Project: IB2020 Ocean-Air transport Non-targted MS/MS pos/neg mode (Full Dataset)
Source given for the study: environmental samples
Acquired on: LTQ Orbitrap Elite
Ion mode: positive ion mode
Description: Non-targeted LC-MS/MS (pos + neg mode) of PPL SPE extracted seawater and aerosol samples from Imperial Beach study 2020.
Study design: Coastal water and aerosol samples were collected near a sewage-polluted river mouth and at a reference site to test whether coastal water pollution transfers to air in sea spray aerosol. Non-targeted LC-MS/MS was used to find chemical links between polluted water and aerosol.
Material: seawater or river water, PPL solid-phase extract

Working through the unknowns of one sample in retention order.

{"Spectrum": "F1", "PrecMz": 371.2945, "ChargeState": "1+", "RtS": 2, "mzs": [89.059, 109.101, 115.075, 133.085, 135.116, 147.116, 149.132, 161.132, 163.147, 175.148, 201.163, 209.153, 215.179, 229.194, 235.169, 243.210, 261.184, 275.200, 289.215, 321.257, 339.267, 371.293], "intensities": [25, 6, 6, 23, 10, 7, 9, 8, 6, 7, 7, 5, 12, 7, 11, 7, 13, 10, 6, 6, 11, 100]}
[M+H-2H2O]+ of C25H42O4; probably Methyl Deoxycholate, COC(=O)CCC(C)C1CCC2C3CCC4CC(O)CCC4(C)C3CC(O)C12C or a near isomer.
Chance of each structure for C25H42O4 [M+H-2H2O]+: 0.12 Methyl Deoxycholate, COC(=O)CCC(C)C1CCC2C3CCC4CC(O)CCC4(C)C3CC(O)C12C; 0.04 COC(=O)CCC(C)C1CCC2C3C(O)CC4CC(O)CCC4(C)C3CCC12C; 0.84 something else
Peaks: 109.101 = C8H13+; 115.075 = C6H11O2+; 135.116 = C10H15+; 147.116 = C11H15+; 149.132 = C11H17+; 161.132 = C12H17+; 163.147 = C12H19+; 175.148 = C13H19+; 201.163 = C15H21+; 209.153 = C13H21O2+; 215.179 = C16H23+; 229.194 = C17H25+; 235.169 = C15H23O2+; 243.210 = C18H27+; 261.184 = C17H25O2+; 275.200 = C18H27O2+ (C7H12 lost); 289.215 = C19H29O2+ (C6H10 lost); 321.257 = C24H33+ (CH6O2 lost); 339.267 = C24H35O+ (CH4O lost); 371.293 = C25H39O2+ (precursor)

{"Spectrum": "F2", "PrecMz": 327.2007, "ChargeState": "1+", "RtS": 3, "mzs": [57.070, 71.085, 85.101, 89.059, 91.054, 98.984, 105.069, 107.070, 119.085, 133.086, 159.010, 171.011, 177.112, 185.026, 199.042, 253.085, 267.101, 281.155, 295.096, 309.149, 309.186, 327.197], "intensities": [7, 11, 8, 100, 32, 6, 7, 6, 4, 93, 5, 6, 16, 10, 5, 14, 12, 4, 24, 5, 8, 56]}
By mass alone: 133.086 C6H13O3+, 107.070 C4H11O3+, 105.069 C8H9+, 91.054 C7H7+, 89.059 C4H9O2+, 85.101 C6H13+, 71.085 C5H11+, 57.070 C4H9+. Commonly read as 133.086 (polyethylene glycol unit), 91.054 (benzyl or tropylium), 89.059 (polyethylene glycol unit), though other structures fit. Ranked ion formulas (unconfirmed): C14H31O8+ (61% of fragment height). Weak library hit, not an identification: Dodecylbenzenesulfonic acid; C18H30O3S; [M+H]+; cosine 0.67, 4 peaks.

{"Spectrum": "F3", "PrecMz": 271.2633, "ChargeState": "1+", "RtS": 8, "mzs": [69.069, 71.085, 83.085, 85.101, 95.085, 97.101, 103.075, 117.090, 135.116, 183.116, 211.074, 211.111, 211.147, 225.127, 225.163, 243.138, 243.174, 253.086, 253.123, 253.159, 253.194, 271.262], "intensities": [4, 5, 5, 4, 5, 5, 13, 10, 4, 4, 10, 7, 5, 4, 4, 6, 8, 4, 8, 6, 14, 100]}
Composition C17H35O2+; not identified further. This scan alone may not settle the call.

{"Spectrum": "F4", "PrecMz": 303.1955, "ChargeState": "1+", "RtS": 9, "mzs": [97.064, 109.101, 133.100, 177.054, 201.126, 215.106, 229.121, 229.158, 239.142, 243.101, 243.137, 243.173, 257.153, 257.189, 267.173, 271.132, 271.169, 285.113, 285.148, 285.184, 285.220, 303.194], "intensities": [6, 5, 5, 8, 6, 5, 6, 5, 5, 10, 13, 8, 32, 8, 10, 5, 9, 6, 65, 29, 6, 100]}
Composition C19H27O3+; not identified further.
Chance of each structure for C19H26O3 [M+H]+: 0.04 formestane, CC12CCC3C(CCC4=C(O)C(=O)CCC43C)C1CCC2=O; 0.04 9alpha-hydroxy-androst-4-ene-3,17-dione, CC12CCC3(O)C(CCC4=CC(=O)CCC43C)C1CCC2=O; 0.04 CC12CCC3C(CC=C4CC(=O)CCC43C)C1CC(O)C2=O; 0.03 CC12CCC3C(CCC4=CC(=O)CCC43C)C1CC(=O)OC2; 0.85 something else
Peaks: 97.064 = C6H9O+; 109.101 = C8H13+; 133.100 = C10H13+; 177.054 = C10H9O3+; 201.126 = C14H17O+; 215.106 = C14H15O2+ (C5H12O lost); 229.121 = C15H17O2+ (C4H10O lost); 229.158 = C16H21O+ (C3H6O2 lost); 239.142 = C17H19O+ (C2H8O2 lost); 243.137 = C16H19O2+ (C3H8O lost); 243.173 = C17H23O+ (C2H4O2 lost); 257.153 = C17H21O2+ (C2H6O lost); 257.189 = C18H25O+ (CH2O2 lost); 267.173 = C19H23O+ (2 H2O lost); 271.169 = C18H23O2+ (CH4O lost); 285.184 = C19H25O2+ (H2O lost); 303.194 = C19H27O3+ (precursor)

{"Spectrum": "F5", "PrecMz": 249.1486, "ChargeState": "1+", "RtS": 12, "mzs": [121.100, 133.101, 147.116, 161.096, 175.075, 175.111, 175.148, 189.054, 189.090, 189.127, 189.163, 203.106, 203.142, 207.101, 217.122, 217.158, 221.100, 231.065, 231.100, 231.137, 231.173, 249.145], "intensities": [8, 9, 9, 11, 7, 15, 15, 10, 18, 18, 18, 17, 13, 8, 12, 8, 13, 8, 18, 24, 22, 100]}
Neutral losses: H2O to 231.137, C2H6O to 203.106, C2H4O2 to 189.127, C2H2O3 to 175.148. By mass alone: 147.116 C11H15+, 133.101 C10H13+, 121.100 C9H13+.

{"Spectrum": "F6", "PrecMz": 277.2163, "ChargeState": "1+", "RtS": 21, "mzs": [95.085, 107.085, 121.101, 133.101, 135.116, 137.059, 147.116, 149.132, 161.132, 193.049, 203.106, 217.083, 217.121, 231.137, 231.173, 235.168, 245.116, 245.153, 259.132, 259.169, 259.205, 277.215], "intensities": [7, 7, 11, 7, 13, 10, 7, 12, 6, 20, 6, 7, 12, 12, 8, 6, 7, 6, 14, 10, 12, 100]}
Composition C18H29O2+; not identified further.
Peaks: 95.085 = C7H11+; 107.085 = C8H11+; 121.101 = C9H13+; 133.101 = C10H13+; 135.116 = C10H15+; 137.059 = C8H9O2+; 147.116 = C11H15+; 149.132 = C11H17+; 161.132 = C12H17+; 231.173 = C16H23O+ (C2H6O lost); 235.168 = C15H23O2+ (C3H6 lost); 259.205 = C18H27O+ (H2O lost); 277.215 = C18H29O2+ (precursor)

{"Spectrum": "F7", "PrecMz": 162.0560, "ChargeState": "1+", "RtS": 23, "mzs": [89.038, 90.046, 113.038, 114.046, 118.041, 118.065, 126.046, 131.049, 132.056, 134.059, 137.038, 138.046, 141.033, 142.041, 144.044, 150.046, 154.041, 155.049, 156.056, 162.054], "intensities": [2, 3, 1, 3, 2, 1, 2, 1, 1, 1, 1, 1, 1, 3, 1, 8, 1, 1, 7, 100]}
Composition C9H8NO2+; not identified further.

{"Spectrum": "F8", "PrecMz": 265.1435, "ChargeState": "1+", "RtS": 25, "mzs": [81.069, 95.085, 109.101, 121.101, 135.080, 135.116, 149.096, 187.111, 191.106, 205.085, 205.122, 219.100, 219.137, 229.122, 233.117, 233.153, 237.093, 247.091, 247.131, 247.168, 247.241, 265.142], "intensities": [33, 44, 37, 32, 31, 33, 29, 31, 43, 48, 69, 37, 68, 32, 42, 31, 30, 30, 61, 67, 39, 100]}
C15H21O4+; most likely C15H20O4 as [M+H]+. No structure assigned.
Peaks: 81.069 = C6H9+; 95.085 = C7H11+; 109.101 = C8H13+; 121.101 = C9H13+; 135.080 = C9H11O+; 135.116 = C10H15+; 149.096 = C10H13O+; 187.111 = C13H15O+ (C2H6O3 lost); 191.106 = C12H15O2+ (C3H6O2 lost); 205.085 = C12H13O3+ (C3H8O lost); 205.122 = C13H17O2+ (C2H4O2 lost); 219.100 = C13H15O3+ (C2H6O lost); 219.137 = C14H19O2+ (CH2O2 lost); 229.122 = C15H17O2+ (2 H2O lost); 233.117 = C14H17O3+ (CH4O lost); 265.142 = C15H21O4+ (precursor)

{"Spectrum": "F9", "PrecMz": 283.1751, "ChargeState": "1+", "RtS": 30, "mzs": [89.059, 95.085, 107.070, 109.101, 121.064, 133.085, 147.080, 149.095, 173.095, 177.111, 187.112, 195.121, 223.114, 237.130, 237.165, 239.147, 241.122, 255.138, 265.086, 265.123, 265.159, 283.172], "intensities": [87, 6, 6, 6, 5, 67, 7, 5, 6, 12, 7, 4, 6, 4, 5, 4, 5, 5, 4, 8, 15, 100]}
By mass alone: 133.085 C6H13O3+, 107.070 C4H11O3+, 89.059 C4H9O2+. Commonly read as 133.085 (polyethylene glycol unit), 89.059 (polyethylene glycol unit), though other structures fit. Ranked ion formulas (unconfirmed): C12H27O7+ (60% of fragment height). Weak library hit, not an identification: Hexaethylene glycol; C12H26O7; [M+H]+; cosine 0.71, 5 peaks. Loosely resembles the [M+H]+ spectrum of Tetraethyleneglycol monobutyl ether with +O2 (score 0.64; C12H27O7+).

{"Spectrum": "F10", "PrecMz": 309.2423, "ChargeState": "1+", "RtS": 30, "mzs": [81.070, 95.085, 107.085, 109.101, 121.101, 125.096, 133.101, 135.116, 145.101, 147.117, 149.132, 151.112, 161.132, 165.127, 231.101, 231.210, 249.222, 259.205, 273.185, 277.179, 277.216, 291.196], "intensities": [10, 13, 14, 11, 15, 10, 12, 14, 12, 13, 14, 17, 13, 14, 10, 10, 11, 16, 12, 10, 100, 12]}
C19H33O3+; most likely C19H32O3 as [M+H]+. No structure assigned. Class: Fatty Acyls.
Peaks: 81.070 = C6H9+; 95.085 = C7H11+; 107.085 = C8H11+; 109.101 = C8H13+; 121.101 = C9H13+; 125.096 = C8H13O+; 133.101 = C10H13+; 135.116 = C10H15+; 145.101 = C11H13+; 147.117 = C11H15+; 149.132 = C11H17+; 151.112 = C10H15O+; 161.132 = C12H17+; 165.127 = C11H17O+; 231.210 = C17H27+ (C2H6O3 lost); 259.205 = C18H27O+ (CH6O2 lost); 277.216 = C18H29O2+ (CH4O lost)

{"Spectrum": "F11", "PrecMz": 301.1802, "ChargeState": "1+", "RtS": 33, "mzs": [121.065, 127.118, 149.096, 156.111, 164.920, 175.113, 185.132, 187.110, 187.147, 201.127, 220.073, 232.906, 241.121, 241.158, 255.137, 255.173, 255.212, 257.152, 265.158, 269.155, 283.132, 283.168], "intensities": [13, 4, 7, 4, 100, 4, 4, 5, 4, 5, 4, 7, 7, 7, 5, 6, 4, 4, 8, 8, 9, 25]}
C19H25O3+; most likely C19H24O3 as [M+H]+. No structure assigned.

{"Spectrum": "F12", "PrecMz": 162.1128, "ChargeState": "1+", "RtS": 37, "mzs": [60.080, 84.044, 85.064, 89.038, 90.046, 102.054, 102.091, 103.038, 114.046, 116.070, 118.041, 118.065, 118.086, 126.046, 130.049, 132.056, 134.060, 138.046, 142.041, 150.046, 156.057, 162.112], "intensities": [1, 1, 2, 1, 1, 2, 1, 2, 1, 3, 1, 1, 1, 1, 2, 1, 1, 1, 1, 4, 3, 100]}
Ion formula probably C7H16NO3+.

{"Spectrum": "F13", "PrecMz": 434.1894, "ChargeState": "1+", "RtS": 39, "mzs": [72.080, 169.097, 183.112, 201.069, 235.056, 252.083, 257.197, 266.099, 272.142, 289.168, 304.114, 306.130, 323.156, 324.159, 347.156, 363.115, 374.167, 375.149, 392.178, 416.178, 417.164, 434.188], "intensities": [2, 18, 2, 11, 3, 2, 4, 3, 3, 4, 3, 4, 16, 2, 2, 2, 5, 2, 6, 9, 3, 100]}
C17H32N5O4S2+; most likely C17H31N5O4S2 as [M+H]+. No structure assigned. This scan alone may not settle the call.
Peaks: 72.080 = C4H10N+; 169.097 = C8H13N2O2+; 183.112 = C9H15N2O2+; 257.197 = C12H25N4O2+; 266.099 = C9H20N3O2S2+; 272.142 = C12H22N3O2S+; 289.168 = C12H25N4O2S+; 304.114 = C12H22N3O2S2+; 306.130 = C12H24N3O2S2+; 323.156 = C12H27N4O2S2+; 347.156 = C14H27N4O2S2+ (C3H5NO2 lost); 363.115 = C13H23N4O4S2+ (C4H9N lost); 374.167 = C15H28N5O2S2+ (C2H4O2 lost); 392.178 = C15H30N5O3S2+ (C2H2O lost); 416.178 = C17H30N5O3S2+ (H2O lost); 434.188 = C17H32N5O4S2+ (precursor)

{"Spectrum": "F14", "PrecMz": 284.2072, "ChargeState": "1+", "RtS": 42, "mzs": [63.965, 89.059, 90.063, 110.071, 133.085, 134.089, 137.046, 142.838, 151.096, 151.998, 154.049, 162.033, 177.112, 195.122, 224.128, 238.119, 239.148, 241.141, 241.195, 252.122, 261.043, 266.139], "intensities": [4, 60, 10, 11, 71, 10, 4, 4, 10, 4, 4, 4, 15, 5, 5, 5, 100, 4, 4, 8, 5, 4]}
C12H30NO6+; most likely C12H26O6 as [M+NH4]+. No structure assigned. This scan alone may not settle the call.
Peaks: 89.059 = C4H9O2+; 133.085 = C6H13O3+; 151.096 = C6H15O4+; 195.122 = C8H19O5+ (C4H11NO lost); 239.148 = C10H23O6+ (C2H7N lost)

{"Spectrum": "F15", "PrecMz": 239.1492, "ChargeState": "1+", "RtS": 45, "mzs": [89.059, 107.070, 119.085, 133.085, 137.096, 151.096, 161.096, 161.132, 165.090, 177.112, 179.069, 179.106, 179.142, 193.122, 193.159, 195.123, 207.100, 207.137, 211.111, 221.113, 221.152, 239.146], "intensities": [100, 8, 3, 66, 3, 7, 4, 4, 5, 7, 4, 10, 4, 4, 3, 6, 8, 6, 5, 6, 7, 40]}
Tentatively pentaethylene glycol, OCCOCCOCCOCCOCCO (C10H22O6, [M+H]+).
Chance of each structure for C10H22O6 [M+H]+: 0.58 pentaethylene glycol, OCCOCCOCCOCCOCCO; 0.42 something else
Peaks: 89.059 = C4H9O2+; 107.070 = C4H11O3+; 133.085 = C6H13O3+; 151.096 = C6H15O4+ (C4H8O2 lost); 177.112 = C8H17O4+ (C2H6O2 lost); 239.146 = C10H23O6+ (precursor)

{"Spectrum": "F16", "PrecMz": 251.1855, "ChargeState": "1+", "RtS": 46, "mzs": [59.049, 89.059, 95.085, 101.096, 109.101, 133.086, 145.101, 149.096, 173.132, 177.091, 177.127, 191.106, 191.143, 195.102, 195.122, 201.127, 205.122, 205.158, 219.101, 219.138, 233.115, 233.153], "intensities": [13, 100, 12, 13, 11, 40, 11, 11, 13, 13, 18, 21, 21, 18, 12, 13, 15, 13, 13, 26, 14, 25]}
[M+H]+ of C12H26O5; a weak lead is Tetraethyleneglycol monobutyl ether, CCCCOCCOCCOCCOCCO or something close to it.

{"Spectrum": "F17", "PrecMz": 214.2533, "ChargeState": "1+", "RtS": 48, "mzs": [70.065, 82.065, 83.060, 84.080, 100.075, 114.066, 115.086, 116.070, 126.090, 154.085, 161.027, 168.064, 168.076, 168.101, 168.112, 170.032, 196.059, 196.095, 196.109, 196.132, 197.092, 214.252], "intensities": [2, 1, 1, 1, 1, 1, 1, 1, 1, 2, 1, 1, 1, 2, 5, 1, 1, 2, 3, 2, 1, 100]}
Ion formula probably C14H32N+. This scan alone may not settle the call.

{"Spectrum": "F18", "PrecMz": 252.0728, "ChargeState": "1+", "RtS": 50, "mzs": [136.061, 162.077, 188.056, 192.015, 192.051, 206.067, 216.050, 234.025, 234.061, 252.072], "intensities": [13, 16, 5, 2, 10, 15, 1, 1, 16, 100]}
Tentatively 2-(9H-purin-6-ylamino)butanedioic acid, O=C(O)CC(Nc1ncnc2[nH]cnc12)C(=O)O (C9H9N5O4, [M+H]+).
Chance of each structure for C9H9N5O4 [M+H]+: 0.69 2-(9H-purin-6-ylamino)butanedioic acid, O=C(O)CC(Nc1ncnc2[nH]cnc12)C(=O)O; 0.31 something else
Peaks: 136.061 = C5H6N5+; 162.077 = C7H8N5+ (C2H2O4 lost); 188.056 = C8H6N5O+ (CH2O2 + H2O lost); 192.051 = C7H6N5O2+ (C2H4O2 lost); 206.067 = C8H8N5O2+ (CH2O2 lost); 234.061 = C9H8N5O3+ (H2O lost); 252.072 = C9H10N5O4+ (precursor)

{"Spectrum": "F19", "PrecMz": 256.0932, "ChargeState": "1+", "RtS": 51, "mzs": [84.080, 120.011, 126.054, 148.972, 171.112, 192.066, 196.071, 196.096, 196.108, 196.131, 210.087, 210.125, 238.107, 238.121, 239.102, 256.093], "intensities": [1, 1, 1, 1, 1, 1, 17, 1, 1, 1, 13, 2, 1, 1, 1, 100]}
Ion formula probably C10H14N3O5+.
Peaks: 84.080 = C5H10N+; 126.054 = C6H8NO2+; 196.071 = C8H10N3O3+ (C2H4O2 lost); 210.087 = C9H12N3O3+ (CH2O2 lost); 256.093 = C10H14N3O5+ (precursor)

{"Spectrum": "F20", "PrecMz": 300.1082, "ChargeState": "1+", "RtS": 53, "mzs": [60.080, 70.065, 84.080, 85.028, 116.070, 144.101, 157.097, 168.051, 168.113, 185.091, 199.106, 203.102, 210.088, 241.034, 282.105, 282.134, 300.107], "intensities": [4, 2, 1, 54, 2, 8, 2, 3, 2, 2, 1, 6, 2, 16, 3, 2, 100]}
C13H18NO7+; most likely C13H17NO7 as [M+H]+. No structure assigned.
Chance of each structure for C13H17NO7 [M+H]+: 0.12 C[N+](C)(C)CC(CC(=O)[O-])OC(=O)c1ccc(C(=O)O)o1 (in silico); 0.06 C[N+](C)(C)CC(CC(=O)[O-])OC(=O)c1cocc1C(=O)O (in silico); 0.82 something else
Peaks: 60.080 = C3H10N+; 85.028 = C4H5O2+; 144.101 = C7H14NO2+; 241.034 = C10H9O7+ (C3H9N lost); 300.107 = C13H18NO7+ (precursor)

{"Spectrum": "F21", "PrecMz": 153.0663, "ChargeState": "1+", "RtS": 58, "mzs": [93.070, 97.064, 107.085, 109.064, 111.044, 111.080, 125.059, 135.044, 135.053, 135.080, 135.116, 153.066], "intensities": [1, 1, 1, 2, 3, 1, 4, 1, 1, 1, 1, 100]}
Composition C7H9N2O2+; not identified further.

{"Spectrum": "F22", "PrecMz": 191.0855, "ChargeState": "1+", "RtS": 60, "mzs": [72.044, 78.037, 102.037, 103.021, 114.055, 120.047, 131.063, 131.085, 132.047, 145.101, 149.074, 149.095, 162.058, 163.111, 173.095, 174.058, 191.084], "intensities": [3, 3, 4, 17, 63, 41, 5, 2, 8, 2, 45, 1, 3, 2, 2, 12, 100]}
C7H15N2O2S+; most likely C7H14N2O2S as [M+H]+. No structure assigned. Class: Carboxylic acids and derivatives.
Chance of each structure for C7H14N2O2S [M+H]+: 0.38 S-[2-(3-aminopropanoylamino)ethyl] ethanethioate, CC(=O)SCCNC(=O)CCN; 0.04 CC(=O)NCCC(=O)SCCN (in silico); 0.58 something else
Peaks: 72.044 = C3H6NO+; 78.037 = C2H8NS+; 102.037 = C4H8NS+ (C3H7NO2 lost); 103.021 = C4H7OS+ (C3H8N2O lost); 114.055 = C5H8NO2+ (C2H7NS lost); 120.047 = C4H10NOS+ (C3H5NO lost); 131.063 = C5H11N2S+ (C2H4O2 lost); 132.047 = C5H10NOS+ (C2H5NO lost); 149.074 = C5H13N2OS+ (C2H2O lost); 162.058 = C6H12NO2S+ (CH3N lost); 174.058 = C7H12NO2S+ (NH3 lost); 191.084 = C7H15N2O2S+ (precursor)
